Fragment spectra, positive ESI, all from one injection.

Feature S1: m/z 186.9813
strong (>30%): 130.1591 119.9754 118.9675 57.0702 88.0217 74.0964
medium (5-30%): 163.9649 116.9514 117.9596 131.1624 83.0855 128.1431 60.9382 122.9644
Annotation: No confident match or formula. It comes off at 468 s.

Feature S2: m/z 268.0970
strong (>30%): 268.0966 [precursor]
medium (5-30%): 184.1126 [C13H14N+ (C3O3 lost)] 212.1074 [C14H14NO+ (C2O2 lost)]
weak (<5%): 225.1027 98.9839 139.0935 208.9248
Annotation: Best ion formula, uncertain: C16H14NO3+. May be an in-source fragment. (p = 0.75). It comes off at 468 s.

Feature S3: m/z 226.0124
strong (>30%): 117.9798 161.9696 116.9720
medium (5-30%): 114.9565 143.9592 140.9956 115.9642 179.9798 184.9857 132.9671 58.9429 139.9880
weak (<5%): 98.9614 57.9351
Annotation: Likely inorganic or metal-containing ion. (p = 0.80). It comes off at 477 s.

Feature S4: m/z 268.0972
strong (>30%): 268.0977 [precursor] 184.1126 [C13H14N+ (C3O3 lost)] 212.1076 [C14H14NO+ (C2O2 lost)]
medium (5-30%): 194.0093 99.0442 [C5H7O2+] 165.9788
weak (<5%): 99.9123 244.0189
Annotation: Best ion formula, uncertain: C16H14NO3+. This scan alone may not settle the call. (p = 0.71). It comes off at 472 s.
Ranked candidates for C16H15NO4 [M+H-H2O]+: Coumarin 343, O=C(O)c1cc2cc3c4c(c2oc1=O)CCCN4CCC3 (30%); none of these (70%)

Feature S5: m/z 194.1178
strong (>30%): 135.0441 [C8H7O2+ (C3H9N lost)] 194.1176 [precursor]
medium (5-30%): 58.0653 [C3H8N+] 107.0495 [C7H7O+ (C4H9NO lost)] 59.0495 [C3H7O+]
weak (<5%): 103.1293 124.0389 [C6H6NO2+ (C5H10 lost)] 92.9482
Annotation: [M]+ of C11H16NO2; best candidate, uncertain: (4-carboxyphenyl)methyl-trimethylazanium, C[N+](C)(C)Cc1ccc(C(=O)O)cc1. (p = 0.57). It comes off at 475 s.
Ranked candidates for C11H16NO2 [M]+: (4-carboxyphenyl)methyl-trimethylazanium, C[N+](C)(C)Cc1ccc(C(=O)O)cc1 (57%); (3-carboxyphenyl)methyl-trimethylazanium, C[N+](C)(C)Cc1cccc(C(=O)O)c1 (6%); none of these (37%)

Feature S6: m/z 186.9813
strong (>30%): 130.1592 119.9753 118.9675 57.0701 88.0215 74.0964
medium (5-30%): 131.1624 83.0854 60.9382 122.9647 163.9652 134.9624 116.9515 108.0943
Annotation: Neutral losses: CH2O2 + H2O to 122.9647. It comes off at 476 s.

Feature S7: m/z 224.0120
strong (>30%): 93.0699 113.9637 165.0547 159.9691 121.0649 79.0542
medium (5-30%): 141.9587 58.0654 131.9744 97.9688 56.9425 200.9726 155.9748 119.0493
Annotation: Likely inorganic or metal-containing ion. This scan alone may not settle the call. (p = 0.72). It comes off at 466 s.

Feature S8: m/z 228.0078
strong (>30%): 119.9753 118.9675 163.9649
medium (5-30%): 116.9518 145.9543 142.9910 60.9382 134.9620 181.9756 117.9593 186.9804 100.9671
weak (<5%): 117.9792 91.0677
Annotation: Likely inorganic or metal-containing ion. (p = 0.80). It comes off at 474 s.

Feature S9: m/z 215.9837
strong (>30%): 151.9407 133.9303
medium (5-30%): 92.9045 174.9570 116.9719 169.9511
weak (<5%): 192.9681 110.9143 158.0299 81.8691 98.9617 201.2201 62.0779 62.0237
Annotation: Likely inorganic or metal-containing ion. (p = 0.80). It comes off at 474 s.

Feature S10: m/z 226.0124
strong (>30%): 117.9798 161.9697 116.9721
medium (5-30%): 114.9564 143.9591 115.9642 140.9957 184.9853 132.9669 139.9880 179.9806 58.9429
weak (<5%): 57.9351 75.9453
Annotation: Likely inorganic or metal-containing ion. (p = 0.80). It comes off at 469 s.

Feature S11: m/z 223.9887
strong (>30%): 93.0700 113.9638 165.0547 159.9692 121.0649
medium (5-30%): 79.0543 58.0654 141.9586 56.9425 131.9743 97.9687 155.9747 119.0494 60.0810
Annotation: Likely inorganic or metal-containing ion. (p = 0.80). It comes off at 474 s.

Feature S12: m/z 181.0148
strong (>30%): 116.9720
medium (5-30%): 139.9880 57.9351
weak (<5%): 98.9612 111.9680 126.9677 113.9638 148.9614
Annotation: Likely inorganic or metal-containing ion. (p = 0.80). It comes off at 476 s.

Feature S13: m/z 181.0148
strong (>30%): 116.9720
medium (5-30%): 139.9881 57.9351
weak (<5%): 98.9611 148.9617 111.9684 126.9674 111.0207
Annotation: Likely inorganic or metal-containing ion. (p = 0.80). It comes off at 472 s.

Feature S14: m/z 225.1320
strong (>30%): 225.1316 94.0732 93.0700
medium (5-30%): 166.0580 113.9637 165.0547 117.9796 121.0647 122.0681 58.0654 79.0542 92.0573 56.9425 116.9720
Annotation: Neutral losses: C3H9N to 166.0580. Low-mass fragments fit 121.0647 C8H9O+, 93.0700 C7H9+, 79.0542 C6H7+, 58.0654 C3H8N+. It comes off at 475 s.

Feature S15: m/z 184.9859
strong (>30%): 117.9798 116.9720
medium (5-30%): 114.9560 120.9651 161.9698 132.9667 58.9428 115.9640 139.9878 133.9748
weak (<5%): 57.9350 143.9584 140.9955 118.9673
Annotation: Likely inorganic or metal-containing ion. (p = 0.80). It comes off at 474 s.

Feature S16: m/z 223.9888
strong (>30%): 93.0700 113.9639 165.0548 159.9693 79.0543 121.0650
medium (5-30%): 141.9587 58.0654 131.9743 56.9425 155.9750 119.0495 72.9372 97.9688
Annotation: Likely inorganic or metal-containing ion. (p = 0.80). It comes off at 470 s.

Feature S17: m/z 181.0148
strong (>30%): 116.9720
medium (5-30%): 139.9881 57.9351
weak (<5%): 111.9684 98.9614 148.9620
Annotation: Likely inorganic or metal-containing ion. (p = 0.80). It comes off at 468 s.

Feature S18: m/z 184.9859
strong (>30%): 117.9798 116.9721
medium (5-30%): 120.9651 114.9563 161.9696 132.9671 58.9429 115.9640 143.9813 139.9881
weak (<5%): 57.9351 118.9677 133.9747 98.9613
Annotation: Likely inorganic or metal-containing ion. (p = 0.80). It comes off at 471 s.

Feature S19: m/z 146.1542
strong (>30%): 146.1540 [precursor] 123.9645 104.1069 [C5H14NO+ (C3H6 lost)] 86.0965 [C5H12N+ (C3H8O lost)] 100.1121 [C6H14N+ (C2H6O lost)] 58.0654 [C3H8N+ (C5H12O lost)]
medium (5-30%): 64.9274 90.0911 [C4H12NO+ (C4H8 lost)] 121.9662 62.9293 101.1154 62.0602 [C2H8NO+ (C6H12 lost)] 122.9695
weak (<5%): 119.1506
Annotation: Likely formula C8H19NO ([M+H]+, ion C8H20NO+). (p = 0.86). It comes off at 477 s.
Ranked candidates for C8H19NO [M+H]+: CCCC[N+](C)([O-])CCC (in silico) (16%); N-ethyl-N-propylpropan-1-amine oxide, CCC[N+]([O-])(CC)CCC (7%); none of these (77%)

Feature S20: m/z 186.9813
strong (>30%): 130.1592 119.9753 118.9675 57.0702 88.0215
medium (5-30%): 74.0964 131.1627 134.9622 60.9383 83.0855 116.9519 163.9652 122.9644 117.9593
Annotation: Neutral losses: CH2O2 + H2O to 122.9644. It comes off at 472 s.

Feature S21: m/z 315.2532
strong (>30%): 269.1001 203.1278 [C10H19O4+] 139.1118 [C9H15O+] 121.1013 [C9H13+]
medium (5-30%): 259.1913 69.0699 [C5H9+] 93.0697 [C7H9+] 268.0966 81.0700 [C6H9+] 149.0956 [C10H13O+] 67.0543 [C5H7+] 151.9397 269.8760 97.1013 [C7H13+]
Annotation: [M+H]+ of C18H34O4, probably Dibutyl sebacate, CCCCOC(=O)CCCCCCCCC(=O)OCCCC. (p = 0.70). It comes off at 470 s.
Ranked candidates for C18H34O4 [M+H]+: Dibutyl sebacate, CCCCOC(=O)CCCCCCCCC(=O)OCCCC (70%); 1-O-butyl 10-O-(2-methylpropyl) decanedioate, CCCCOC(=O)CCCCCCCCC(=O)OCC(C)C (6%); none of these (24%)

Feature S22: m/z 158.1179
strong (>30%): 112.1122 [C7H14N+ (CH2O2 lost)] 86.0965 [C5H12N+ (C3H4O2 lost)] 56.0498 [C3H6N+]
medium (5-30%): 158.1174 [precursor] 102.0550 [C4H8NO2+ (C4H8 lost)] 69.0700 [C5H9+ (C3H7NO2 lost)] 130.1227 [C7H16NO+ (CO lost)] 70.0653 [C4H8N+ (C4H8O2 lost)] 94.0827 83.9206 57.0703 [C4H9+]
weak (<5%): 59.9217 56.8930
Annotation: Likely formula C8H15NO2 ([M+H]+, ion C8H16NO2+). (p = 0.86). It comes off at 473 s.
Ranked candidates for C8H15NO2 [M+H]+: 2-(ethenylamino)-4-methylpentanoic acid, C=CNC(CC(C)C)C(=O)O (13%); 2-methyl-4-(2-methylpropyl)-1,3-oxazolidin-5-one, CC(C)CC1NC(C)OC1=O (4%); none of these (83%)

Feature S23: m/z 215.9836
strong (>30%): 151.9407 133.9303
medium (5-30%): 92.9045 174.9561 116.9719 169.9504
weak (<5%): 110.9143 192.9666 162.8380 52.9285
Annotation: Likely inorganic or metal-containing ion. (p = 0.80). It comes off at 466 s.

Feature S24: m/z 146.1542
strong (>30%): 146.1539 [precursor] 123.9646 86.0964 [C5H12N+ (C3H8O lost)] 104.1069 [C5H14NO+ (C3H6 lost)] 100.1121 [C6H14N+ (C2H6O lost)] 64.9274 58.0654 [C3H8N+ (C5H12O lost)]
medium (5-30%): 122.9699 90.0914 [C4H12NO+ (C4H8 lost)]
Annotation: Likely formula C8H19NO ([M+H]+, ion C8H20NO+). Class: Organonitrogen compounds. (p = 0.86). It comes off at 472 s.
Ranked candidates for C8H19NO [M+H]+: CCCC[N+](C)([O-])CCC (in silico) (16%); N-ethyl-N-propylpropan-1-amine oxide, CCC[N+]([O-])(CC)CCC (7%); none of these (77%)

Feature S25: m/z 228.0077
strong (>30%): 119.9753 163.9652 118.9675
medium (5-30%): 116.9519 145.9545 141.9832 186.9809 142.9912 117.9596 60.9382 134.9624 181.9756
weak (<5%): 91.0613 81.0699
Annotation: Likely inorganic or metal-containing ion. (p = 0.80). It comes off at 469 s.

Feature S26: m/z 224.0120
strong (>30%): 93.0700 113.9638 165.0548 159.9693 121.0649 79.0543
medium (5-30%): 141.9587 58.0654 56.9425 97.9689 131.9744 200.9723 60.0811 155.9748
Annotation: Likely inorganic or metal-containing ion. This scan alone may not settle the call. (p = 0.65). It comes off at 470 s.

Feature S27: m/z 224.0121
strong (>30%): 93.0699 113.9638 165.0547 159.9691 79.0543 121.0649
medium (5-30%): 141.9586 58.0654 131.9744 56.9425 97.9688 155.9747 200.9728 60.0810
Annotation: Likely inorganic or metal-containing ion. This scan alone may not settle the call. (p = 0.53). It comes off at 474 s.

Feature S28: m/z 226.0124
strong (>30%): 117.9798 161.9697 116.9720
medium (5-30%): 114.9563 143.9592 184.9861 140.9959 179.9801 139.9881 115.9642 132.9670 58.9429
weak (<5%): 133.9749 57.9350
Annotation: Likely inorganic or metal-containing ion. (p = 0.80). It comes off at 473 s.

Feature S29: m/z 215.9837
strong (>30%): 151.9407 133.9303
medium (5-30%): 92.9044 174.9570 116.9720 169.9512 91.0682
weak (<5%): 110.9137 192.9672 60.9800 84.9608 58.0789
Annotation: Likely inorganic or metal-containing ion. (p = 0.80). It comes off at 470 s.

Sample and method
Mass spectrometer: Q Exactive
Run type: pooled QC
Project: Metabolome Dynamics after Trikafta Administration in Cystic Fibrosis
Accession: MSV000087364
